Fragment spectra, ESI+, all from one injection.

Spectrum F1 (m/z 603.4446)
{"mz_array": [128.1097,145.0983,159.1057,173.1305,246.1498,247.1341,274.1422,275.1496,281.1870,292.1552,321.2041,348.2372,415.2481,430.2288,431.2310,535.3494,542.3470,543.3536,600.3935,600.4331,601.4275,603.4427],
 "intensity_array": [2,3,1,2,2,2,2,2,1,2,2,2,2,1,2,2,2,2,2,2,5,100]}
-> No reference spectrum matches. No formula scored well. Observed at 428 s.

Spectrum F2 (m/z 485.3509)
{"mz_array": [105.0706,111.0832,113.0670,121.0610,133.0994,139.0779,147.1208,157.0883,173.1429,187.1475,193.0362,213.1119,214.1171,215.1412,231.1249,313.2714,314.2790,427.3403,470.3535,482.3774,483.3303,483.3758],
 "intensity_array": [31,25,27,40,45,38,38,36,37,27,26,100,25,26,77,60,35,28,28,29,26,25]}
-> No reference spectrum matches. No formula scored well. By mass alone: 105.0706 C8H9+. Observed at 429 s.

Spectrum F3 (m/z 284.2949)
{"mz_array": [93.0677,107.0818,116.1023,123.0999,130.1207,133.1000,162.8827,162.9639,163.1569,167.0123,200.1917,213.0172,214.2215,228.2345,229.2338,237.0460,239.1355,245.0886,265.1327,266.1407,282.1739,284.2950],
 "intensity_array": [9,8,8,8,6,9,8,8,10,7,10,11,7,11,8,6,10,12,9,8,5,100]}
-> Best ion formula, uncertain: C18H38NO+. Observed at 439 s.

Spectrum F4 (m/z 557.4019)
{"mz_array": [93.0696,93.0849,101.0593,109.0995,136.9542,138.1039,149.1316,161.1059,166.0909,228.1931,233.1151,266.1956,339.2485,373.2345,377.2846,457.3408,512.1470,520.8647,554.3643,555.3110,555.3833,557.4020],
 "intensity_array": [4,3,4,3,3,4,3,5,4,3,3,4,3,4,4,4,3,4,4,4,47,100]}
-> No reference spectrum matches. No formula scored well. By mass alone: 149.1316 C11H17+, 93.0696 C7H9+. Observed at 440 s.

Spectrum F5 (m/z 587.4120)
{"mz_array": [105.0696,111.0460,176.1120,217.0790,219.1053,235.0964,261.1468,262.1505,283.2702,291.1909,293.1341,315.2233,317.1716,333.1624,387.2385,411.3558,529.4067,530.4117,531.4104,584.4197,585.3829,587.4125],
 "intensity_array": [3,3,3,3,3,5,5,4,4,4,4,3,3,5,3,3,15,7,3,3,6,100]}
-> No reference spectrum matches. No formula scored well. By mass alone: 105.0696 C8H9+. Observed at 443 s.

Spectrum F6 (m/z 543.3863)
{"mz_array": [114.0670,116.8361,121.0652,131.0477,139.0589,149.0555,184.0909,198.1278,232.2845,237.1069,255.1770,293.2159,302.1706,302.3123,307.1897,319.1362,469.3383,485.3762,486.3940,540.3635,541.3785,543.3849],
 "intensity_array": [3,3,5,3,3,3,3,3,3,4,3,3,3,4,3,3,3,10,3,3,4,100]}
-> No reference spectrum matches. No formula scored well. By mass alone: 121.0652 C8H9O+. Observed at 444 s.

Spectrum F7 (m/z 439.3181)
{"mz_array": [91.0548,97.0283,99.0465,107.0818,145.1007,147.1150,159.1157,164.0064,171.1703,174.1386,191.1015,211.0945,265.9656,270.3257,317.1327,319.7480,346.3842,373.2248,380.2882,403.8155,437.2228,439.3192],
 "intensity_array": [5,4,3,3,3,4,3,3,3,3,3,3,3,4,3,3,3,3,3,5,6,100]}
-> Best ion formula, uncertain: C27H44NaO3+. Observed at 447 s.

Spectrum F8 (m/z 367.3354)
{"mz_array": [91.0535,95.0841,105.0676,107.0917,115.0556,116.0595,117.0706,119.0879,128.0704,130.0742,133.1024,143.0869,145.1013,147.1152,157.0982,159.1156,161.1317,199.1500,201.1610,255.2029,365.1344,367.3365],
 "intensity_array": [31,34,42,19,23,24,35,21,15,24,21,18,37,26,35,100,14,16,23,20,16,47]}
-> The ion is C27H43+. This scan alone may not settle the call. Much of the strong signal is not assigned to this ion. Observed at 449 s.

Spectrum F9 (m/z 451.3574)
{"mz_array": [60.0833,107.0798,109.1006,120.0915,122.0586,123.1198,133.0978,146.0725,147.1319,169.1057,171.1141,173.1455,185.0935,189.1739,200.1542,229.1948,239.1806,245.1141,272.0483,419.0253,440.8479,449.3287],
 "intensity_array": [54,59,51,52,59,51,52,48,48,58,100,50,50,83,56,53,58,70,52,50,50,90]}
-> Best ion formula, uncertain: C31H47O2+. This scan alone may not settle the call. Much of the strong signal is not assigned to this ion. Observed at 450 s.

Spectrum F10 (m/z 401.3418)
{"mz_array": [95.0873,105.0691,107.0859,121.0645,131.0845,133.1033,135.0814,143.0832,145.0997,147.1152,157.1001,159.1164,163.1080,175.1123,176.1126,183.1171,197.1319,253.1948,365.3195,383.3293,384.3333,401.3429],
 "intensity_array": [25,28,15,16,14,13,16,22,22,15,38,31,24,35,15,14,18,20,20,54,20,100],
 "annotation": ["","C8H9+","C8H11+","C8H9O+","C10H11+","","C9H11O+","","","","C12H13+","C12H15+","","C12H15O+","","C14H15+","C15H17+","","C27H41+ (2 H2O lost)","C27H43O+ (H2O lost)","","precursor"]}
-> Ion C27H45O2+, likely [M+H]+ of C27H44O2; structure open. Observed at 460 s.
Chance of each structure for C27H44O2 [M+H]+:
0.30 7-Oxocholesterol, CC(C)CCCC(C)C1CCC2C3C(=O)C=C4CC(O)CCC4(C)C3CCC12C
0.11 7-Dehydrocholesterol 5,6-oxide, CC(C)CCCC(C)C1CCC2C3=CC4OC45CC(O)CCC5(C)C3CCC21C
0.07 Cholesta-5,7-diene-1,3-diol, CC(C)CCCC(C)C1CCC2C3=CC=C4CC(O)CC(O)C4(C)C3CCC21C
0.06 CC1=C(C=CC2=CCCC3(C)C2CCC3C(C)CCCC(C)C)CC(O)CC1O
0.05 CC(C)CCCC(C)C1CCC2C3=C(C(=O)CC21C)C1(C)CCC(O)CC1CC3
0.41 other

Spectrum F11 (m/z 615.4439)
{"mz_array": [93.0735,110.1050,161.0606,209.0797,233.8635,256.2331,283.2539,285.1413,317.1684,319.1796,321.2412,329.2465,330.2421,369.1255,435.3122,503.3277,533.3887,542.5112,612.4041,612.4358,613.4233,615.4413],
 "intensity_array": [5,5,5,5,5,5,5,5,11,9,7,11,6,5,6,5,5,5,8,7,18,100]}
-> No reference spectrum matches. No formula scored well. Observed at 461 s.

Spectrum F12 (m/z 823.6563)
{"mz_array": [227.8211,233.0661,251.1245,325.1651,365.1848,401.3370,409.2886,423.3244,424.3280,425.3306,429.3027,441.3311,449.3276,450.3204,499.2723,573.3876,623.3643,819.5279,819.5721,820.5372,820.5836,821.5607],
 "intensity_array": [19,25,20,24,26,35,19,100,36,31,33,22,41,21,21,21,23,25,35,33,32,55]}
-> Best ion formula, uncertain: C54H88NaO4+. This scan alone may not settle the call. Observed at 462 s.

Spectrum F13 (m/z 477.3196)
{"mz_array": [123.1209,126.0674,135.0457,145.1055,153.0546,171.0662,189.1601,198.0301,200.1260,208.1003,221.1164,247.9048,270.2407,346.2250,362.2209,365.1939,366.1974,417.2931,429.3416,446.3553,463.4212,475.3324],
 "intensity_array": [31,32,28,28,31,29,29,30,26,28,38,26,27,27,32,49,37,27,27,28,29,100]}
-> Best ion formula, uncertain: C28H45O6+. This scan alone may not settle the call. Observed at 466 s.

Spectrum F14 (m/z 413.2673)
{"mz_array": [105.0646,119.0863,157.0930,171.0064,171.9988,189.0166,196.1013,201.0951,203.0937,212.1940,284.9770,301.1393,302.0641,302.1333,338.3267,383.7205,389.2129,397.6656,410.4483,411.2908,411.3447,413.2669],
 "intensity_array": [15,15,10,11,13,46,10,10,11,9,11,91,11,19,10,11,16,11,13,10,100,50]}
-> Best ion formula, uncertain: C24H38NaO4+. Observed at 470 s.

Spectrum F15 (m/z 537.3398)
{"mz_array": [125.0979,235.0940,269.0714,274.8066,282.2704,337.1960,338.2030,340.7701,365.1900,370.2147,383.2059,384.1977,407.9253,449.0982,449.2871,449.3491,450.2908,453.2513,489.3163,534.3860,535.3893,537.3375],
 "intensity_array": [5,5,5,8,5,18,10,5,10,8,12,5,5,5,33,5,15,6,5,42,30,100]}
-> The ion is C28H50NaO8+. Observed at 484 s.

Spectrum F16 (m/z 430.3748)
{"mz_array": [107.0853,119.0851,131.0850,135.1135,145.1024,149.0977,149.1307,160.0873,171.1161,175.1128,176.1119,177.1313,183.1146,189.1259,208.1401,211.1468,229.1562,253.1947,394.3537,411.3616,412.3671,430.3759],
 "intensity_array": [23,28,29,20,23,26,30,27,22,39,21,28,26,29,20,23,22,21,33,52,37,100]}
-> Best ion formula, uncertain: C29H49O2+. The selected precursor is its M+1 isotope peak. Observed at 488 s.

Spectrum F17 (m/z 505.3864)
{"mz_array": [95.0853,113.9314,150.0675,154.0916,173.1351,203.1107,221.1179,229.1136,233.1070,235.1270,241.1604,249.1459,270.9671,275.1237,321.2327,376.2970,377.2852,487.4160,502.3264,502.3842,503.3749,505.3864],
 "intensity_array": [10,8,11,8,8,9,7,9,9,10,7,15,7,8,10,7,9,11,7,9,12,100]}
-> Best ion formula, uncertain: C31H53O5+. This scan alone may not settle the call. Observed at 493 s.

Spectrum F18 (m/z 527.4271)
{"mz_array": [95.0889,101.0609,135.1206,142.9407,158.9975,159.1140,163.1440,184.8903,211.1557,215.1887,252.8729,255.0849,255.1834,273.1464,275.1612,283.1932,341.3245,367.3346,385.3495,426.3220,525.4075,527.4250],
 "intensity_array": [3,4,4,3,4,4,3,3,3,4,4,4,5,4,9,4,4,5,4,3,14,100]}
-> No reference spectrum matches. No formula scored well. By mass alone: 163.1440 C7H19N2O2+. Observed at 496 s.

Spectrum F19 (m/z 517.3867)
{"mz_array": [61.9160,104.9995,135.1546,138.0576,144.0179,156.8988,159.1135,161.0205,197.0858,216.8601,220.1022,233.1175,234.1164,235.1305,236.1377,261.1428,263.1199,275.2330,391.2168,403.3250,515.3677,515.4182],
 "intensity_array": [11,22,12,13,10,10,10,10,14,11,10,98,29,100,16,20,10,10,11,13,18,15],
 "annotation": ["","","","","","","","C7H6NaO3+","","","","C14H17O3+","","C12H20NaO3+","","","","C17H32NaO+","","","",""]}
-> Ion C30H54NaO5+, likely [M+Na]+ of C30H54O5; structure open. This scan alone may not settle the call. Observed at 499 s.

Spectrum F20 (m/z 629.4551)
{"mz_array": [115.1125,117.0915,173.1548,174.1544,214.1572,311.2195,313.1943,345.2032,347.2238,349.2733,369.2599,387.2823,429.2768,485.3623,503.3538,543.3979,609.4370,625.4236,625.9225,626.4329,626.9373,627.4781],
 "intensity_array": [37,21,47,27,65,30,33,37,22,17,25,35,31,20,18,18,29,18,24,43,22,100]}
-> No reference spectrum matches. No formula scored well. By mass alone: 117.0915 C6H13O2+, 115.1125 C7H15O+. Observed at 501 s.

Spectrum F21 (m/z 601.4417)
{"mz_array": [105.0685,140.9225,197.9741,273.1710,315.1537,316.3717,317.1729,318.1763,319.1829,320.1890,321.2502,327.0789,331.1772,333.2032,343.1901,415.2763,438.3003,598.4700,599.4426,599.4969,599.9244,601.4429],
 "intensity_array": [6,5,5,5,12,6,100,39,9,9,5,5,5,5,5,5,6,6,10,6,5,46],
 "annotation": ["","","","C14H25O5+","","","C19H25O4+","","","","","","","","C21H27O4+","","","","","","","precursor"]}
-> Best ion formula, uncertain: C37H61O6+. This scan alone may not settle the call. Observed at 520 s.

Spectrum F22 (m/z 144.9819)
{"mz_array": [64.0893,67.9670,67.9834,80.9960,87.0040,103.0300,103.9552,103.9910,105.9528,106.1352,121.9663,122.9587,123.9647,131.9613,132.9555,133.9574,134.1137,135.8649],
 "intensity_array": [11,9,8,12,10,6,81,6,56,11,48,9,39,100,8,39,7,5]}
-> Reads as inorganic or metal-containing ion. Observed at 528 s.

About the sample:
Organism listed for the study: Homo sapiens
Mass spectrometer: maXis
Preparation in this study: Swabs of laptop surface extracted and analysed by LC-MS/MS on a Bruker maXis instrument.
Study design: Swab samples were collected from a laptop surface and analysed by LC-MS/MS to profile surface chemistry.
Sample: material: laptop surface swab; setting: laptop surface
Data set: laptop v3
Tags: Laptop
